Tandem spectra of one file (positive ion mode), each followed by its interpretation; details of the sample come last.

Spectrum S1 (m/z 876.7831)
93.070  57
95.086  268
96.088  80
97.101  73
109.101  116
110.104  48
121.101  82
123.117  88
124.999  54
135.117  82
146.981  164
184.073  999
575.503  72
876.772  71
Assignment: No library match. No formula scored well. Low-mass fragments fit 135.117 C10H15+, 123.117 C9H15+, 121.101 C9H13+, 109.101 C8H13+, 97.101 C7H13+, 95.086 C7H11+, 93.070 C7H9+. Retention time: 69.3 min.

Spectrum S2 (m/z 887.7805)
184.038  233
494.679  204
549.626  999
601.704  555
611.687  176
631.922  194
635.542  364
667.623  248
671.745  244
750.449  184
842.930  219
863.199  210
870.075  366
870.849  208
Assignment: Tentative composition C55H103N2O6+. Another ion of the same compound would help confirm this. Retention time: 69.4 min.

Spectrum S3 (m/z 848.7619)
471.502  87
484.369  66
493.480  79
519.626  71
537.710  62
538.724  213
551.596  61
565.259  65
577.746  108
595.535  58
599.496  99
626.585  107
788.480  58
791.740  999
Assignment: Tentative composition C53H100NO6+. The selected precursor is its M+2 isotope peak. Estimated probability 0.63. Retention time: 69.4 min.

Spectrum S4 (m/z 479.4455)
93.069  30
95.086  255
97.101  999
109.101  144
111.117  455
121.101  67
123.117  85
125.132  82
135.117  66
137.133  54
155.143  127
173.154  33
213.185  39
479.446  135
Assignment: Tentative composition C31H59O3+. Estimated probability 0.82. Retention time: 69.5 min.
Peaks:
m/z 95.086 C7H11+
m/z 97.101 C7H13+
m/z 109.101 C8H13+
m/z 111.117 C8H15+
m/z 121.101 C9H13+
m/z 123.117 C9H15+
m/z 125.132 C9H17+
m/z 135.117 C10H15+
m/z 137.133 C10H17+
m/z 155.143 C10H19O+
m/z 479.446 precursor

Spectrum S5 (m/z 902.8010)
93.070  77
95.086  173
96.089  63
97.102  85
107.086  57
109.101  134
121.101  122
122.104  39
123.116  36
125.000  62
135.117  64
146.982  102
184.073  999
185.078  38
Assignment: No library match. No formula scored well. Low-mass fragments fit 135.117 C10H15+, 121.101 C9H13+, 109.101 C8H13+, 107.086 C8H11+, 97.102 C7H13+, 95.086 C7H11+, 93.070 C7H9+. Retention time: 69.5 min.

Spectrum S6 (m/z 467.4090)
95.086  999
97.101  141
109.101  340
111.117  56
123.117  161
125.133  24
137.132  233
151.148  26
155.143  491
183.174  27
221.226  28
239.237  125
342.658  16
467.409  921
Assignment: Tentative composition C29H55O4+. Retention time: 69.5 min.
Peaks:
m/z 95.086 C7H11+
m/z 97.101 C7H13+
m/z 109.101 C8H13+
m/z 111.117 C8H15+
m/z 123.117 C9H15+
m/z 137.132 C10H17+
m/z 155.143 C10H19O+
m/z 239.237 C16H31O+
m/z 467.409 precursor

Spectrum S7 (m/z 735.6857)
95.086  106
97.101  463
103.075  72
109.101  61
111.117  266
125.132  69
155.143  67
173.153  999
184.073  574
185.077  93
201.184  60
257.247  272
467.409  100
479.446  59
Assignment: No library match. No formula scored well. Low-mass fragments fit 125.132 C9H17+, 111.117 C8H15+, 109.101 C8H13+, 103.075 C5H11O2+, 97.101 C7H13+, 95.086 C7H11+. Retention time: 69.6 min.

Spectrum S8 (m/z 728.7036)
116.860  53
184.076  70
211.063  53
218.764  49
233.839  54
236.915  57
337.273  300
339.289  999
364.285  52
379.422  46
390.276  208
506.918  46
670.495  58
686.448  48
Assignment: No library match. Candidate ion formulas, none certain: C47H90N3O2+ (score 0.36, explains 50%). Retention time: 69.6 min.

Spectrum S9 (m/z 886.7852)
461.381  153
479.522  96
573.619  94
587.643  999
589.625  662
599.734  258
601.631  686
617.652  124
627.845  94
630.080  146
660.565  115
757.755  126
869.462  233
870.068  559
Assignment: Tentative composition C56H104NO6+. Retention time: 69.6 min.

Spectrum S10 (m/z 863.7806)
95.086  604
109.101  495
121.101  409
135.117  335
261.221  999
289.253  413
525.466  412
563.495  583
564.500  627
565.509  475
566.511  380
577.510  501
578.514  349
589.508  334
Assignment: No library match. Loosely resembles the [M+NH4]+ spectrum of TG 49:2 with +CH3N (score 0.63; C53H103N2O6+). No formula scored well. Low-mass fragments fit 135.117 C10H15+, 121.101 C9H13+, 109.101 C8H13+, 95.086 C7H11+. Retention time: 69.6 min.

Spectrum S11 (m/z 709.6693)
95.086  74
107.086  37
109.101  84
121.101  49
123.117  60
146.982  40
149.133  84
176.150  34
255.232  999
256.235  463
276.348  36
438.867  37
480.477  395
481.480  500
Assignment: Tentative composition C45H89O5+. Another ion of the same compound would help confirm this. Retention time: 69.7 min.

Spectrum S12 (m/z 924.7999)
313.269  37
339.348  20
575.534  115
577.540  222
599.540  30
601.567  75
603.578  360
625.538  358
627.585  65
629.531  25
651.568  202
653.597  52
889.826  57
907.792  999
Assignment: Tentative composition C59H106NO6+. Retention time: 69.8 min.

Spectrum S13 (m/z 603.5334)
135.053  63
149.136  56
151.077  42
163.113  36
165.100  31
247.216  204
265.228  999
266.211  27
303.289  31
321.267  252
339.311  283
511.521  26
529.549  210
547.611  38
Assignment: Composition C39H71O4+; not identified further. This scan alone may not settle the call. Retention time: 69.9 min.

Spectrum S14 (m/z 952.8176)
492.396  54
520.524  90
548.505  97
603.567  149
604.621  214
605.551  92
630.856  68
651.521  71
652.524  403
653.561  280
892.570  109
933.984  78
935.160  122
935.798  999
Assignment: Tentative composition C61H108NO6+. The selected precursor is its M+2 isotope peak. Estimated probability 0.50. Retention time: 69.9 min.

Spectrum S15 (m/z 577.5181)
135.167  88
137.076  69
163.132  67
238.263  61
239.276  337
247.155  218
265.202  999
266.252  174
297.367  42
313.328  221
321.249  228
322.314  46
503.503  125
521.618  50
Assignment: Composition C37H69O4+; not identified further. This scan alone may not settle the call. Retention time: 69.9 min.

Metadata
Organism or sample type: Homo sapiens
Acquired on: LTQ Orbitrap Velos
Sample: treatment: pandemic H1N1 influenza virus (Cal04); time: 12 h; material: cultured lung cells, lipid extract; extract: MPLEx chloroform/methanol, organic phase (lipids); method: lipidomics LC-MS/MS, positive mode, C18 column, LTQ Orbitrap Velos; strain: Calu-3
Study: Human Calu-3 cell lipidome response to H1N1
